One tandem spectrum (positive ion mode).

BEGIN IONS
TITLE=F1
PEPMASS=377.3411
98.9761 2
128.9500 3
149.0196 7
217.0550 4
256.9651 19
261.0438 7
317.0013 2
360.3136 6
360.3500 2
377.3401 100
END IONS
Losses from the precursor: NH3 to 360.3136. Eluted at 4.9 min.

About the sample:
Sample origin: Mus musculus
Material: dorsal root ganglia
Treatment: high-fat diet
Strain: C57BL/6
Time: 16 weeks of age
Dataset: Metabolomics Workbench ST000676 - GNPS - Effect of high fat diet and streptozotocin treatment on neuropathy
